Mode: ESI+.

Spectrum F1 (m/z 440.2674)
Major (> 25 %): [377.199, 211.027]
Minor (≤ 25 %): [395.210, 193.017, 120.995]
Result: Mass differences fit C2H7N to 395.210. Tentative formulas, best first: C20H42NO7S+, score 0.51. Under C20H42NO7S+: peaks explained: 395.210 C18H35O7S+, 377.199 C18H33O6S+, 211.027 C6H11O6S+, 193.017 C6H9O5S+, 120.995 C3H5O3S+. Eluted at 71.1 min.

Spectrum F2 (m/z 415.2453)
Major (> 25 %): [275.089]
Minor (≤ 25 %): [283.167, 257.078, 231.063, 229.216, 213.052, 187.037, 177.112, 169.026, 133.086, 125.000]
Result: Tentative formulas, best first: C18H40O8P+, score 0.61; C23H36NaO5+, score 0.11. If right, neutral C18H39O8P, [M+H]+. Under C18H40O8P+: assigned ions: 275.089 C8H20O8P+, 257.078 C8H18O7P+, 231.063 C6H16O7P+, 229.216 C14H29O2+, 213.052 C6H14O6P+, 177.112 C8H17O4+, 169.026 C4H10O5P+, 125.000 C2H6O4P+. Eluted at 71.2 min.

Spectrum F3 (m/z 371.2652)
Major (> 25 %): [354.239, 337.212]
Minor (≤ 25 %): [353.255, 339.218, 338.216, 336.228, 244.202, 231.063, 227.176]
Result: Tentatively N'-[6-[(6-amino-6-oxohexanoyl)amino]hexyl]hexanediamide, NC(=O)CCCCC(=O)NCCCCCCNC(=O)CCCCC(N)=O or a related isomer (C18H34N4O4, [M+H]+). Eluted at 71.3 min.
Structure candidates for C18H34N4O4 [M+H]+, most likely first: 0.22 N'-[6-[(6-amino-6-oxohexanoyl)amino]hexyl]hexanediamide, NC(=O)CCCCC(=O)NCCCCCCNC(=O)CCCCC(N)=O | 0.78 other
Peaks: 244.202 C12H26N3O2+ | 336.228 C18H30N3O3+ loss of H2O + NH3 | 353.255 C18H33N4O3+ loss of H2O | 354.239 C18H32N3O4+ loss of NH3

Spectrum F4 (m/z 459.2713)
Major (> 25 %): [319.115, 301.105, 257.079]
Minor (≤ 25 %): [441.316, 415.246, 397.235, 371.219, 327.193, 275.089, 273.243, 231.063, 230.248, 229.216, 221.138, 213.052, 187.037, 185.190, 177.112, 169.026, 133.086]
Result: Tentatively CCCCCCCCCCOCCOCCOCCOCCOCCOP(=O)(O)O or a related isomer (C20H43O9P, [M+H]+). Eluted at 71.6 min.
Structure candidates for C20H43O9P [M+H]+, most likely first: 0.24 CCCCCCCCCCOCCOCCOCCOCCOCCOP(=O)(O)O | 0.76 other
Peaks: 169.026 C4H10O5P+ | 213.052 C6H14O6P+ | 221.138 C10H21O5+ | 229.216 C14H29O2+ | 231.063 C6H16O7P+ | 257.079 C8H18O7P+ | 273.243 C16H33O3+ | 275.089 C8H20O8P+ | 301.105 C10H22O8P+ | 319.115 C10H24O9P+

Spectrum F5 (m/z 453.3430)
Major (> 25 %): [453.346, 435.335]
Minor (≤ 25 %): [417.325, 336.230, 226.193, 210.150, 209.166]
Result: Tentatively O=C1CCCCC(=O)NCCCCCCNC(=O)CCCCC(=O)NCCCCCCN1 (C24H44N4O4, [M+H]+). Eluted at 71.6 min.
Structure candidates for C24H44N4O4 [M+H]+, most likely first: 0.64 O=C1CCCCC(=O)NCCCCCCNC(=O)CCCCC(=O)NCCCCCCN1 | 0.08 O=C1CCCCCNC(=O)CCCCCNC(=O)CCCCCNC(=O)CCCCCN1 | 0.28 other
Peaks: 209.166 C12H21N2O+ | 435.335 C24H43N4O3+ loss of H2O | 453.346 precursor

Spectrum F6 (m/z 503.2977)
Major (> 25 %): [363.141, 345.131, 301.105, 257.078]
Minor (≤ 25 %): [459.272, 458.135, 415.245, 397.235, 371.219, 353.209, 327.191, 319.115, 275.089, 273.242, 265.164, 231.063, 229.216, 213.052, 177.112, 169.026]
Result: Tentative formulas, best first: C27H44NaO7+, score 0.13. Eluted at 72.0 min.

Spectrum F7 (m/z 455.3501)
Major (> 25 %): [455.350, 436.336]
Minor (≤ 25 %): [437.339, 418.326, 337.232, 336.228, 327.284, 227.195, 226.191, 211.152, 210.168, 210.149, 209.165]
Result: Best ion formula, uncertain: C24H45N4O4+. The selected precursor is its M+2 isotope peak. Eluted at 72.1 min.

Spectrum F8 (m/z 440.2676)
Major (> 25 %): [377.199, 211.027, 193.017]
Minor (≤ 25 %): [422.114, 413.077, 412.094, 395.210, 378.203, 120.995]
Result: Tentative formulas, best first: C20H42NO7S+, score 0.48. Eluted at 72.4 min.

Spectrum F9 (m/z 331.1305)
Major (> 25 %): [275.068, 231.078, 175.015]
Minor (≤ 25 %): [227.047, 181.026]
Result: Best ion formula, uncertain: C15H24O6P+. Eluted at 72.9 min.
Structure candidates for C15H23O6P [M+H]+, most likely first: 0.15 CCCCOP(=O)(OCC1(CO)COC1)Oc1ccccc1 (in silico) | 0.85 other
Peaks: 175.015 C6H8O4P+ | 181.026 C5H10O5P+ | 227.047 C10H12O4P+ | 231.078 C10H16O4P+ | 275.068 C11H16O6P+ loss of C4H8

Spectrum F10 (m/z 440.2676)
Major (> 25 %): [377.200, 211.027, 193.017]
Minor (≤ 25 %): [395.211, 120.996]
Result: Tentative formulas, best first: C20H42NO7S+, score 0.56. Under C20H42NO7S+: peaks explained: 395.211 C18H35O7S+, 377.200 C18H33O6S+, 211.027 C6H11O6S+, 193.017 C6H9O5S+, 120.996 C3H5O3S+. Eluted at 73.0 min.

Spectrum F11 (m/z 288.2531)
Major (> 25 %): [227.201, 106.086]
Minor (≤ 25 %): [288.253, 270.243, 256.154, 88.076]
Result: Likely Lauryl diethanolamide, CCCCCCCCCCCC(=O)N(CCO)CCO or a close isomer (C16H33NO3, [M+H]+). Class: Fatty Acyls. Eluted at 73.2 min.
Structure candidates for C16H33NO3 [M+H]+, most likely first: 0.43 Lauryl diethanolamide, CCCCCCCCCCCC(=O)N(CCO)CCO | 0.57 other
Peaks: 88.076 C4H10NO+ | 106.086 C4H12NO2+ | 227.201 C14H27O2+ loss of C2H7NO | 270.243 C16H32NO2+ loss of H2O | 288.253 precursor

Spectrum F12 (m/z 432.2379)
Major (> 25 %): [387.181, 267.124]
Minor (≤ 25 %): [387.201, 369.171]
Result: Mass differences fit C2H7N to 387.181. Tentative formulas, best first: C24H34NO6+, score 0.62. Under C24H34NO6+: peaks explained: 387.181 C22H27O6+, 369.171 C22H25O5+, 267.124 C14H19O5+. Eluted at 73.8 min.

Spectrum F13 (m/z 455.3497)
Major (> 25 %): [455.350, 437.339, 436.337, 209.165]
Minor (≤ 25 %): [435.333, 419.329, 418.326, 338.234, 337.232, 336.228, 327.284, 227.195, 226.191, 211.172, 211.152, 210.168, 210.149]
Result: Best ion formula, uncertain: C24H45N4O4+. The selected precursor is its M+2 isotope peak. Eluted at 73.8 min.

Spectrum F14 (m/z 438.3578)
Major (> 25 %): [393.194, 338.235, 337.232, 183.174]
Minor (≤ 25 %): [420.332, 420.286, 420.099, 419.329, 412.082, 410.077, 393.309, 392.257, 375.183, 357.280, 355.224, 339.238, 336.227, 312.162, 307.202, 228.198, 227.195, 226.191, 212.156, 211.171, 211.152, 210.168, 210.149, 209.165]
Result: Best ion formula, uncertain: C26H48NO4+. Some main peaks are unassigned, so the spectrum may be mixed. Eluted at 74.2 min.

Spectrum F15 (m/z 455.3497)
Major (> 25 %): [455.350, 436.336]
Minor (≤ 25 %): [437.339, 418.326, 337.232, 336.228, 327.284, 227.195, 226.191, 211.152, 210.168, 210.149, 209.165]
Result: Best ion formula, uncertain: C24H45N4O4+. The selected precursor is its M+2 isotope peak. Eluted at 74.8 min.

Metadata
Source given for the study: environmental samples
MS platform: LTQ Orbitrap Velos Pro
Preparation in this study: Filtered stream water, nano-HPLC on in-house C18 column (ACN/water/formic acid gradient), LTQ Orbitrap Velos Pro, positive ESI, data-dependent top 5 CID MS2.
This injection: treatment: DBNPA biocide; setting: East Elk stream; material: stream water; time: day 0; health: hydraulic fracturing unimpacted; microcosm type: abiotic
Dataset: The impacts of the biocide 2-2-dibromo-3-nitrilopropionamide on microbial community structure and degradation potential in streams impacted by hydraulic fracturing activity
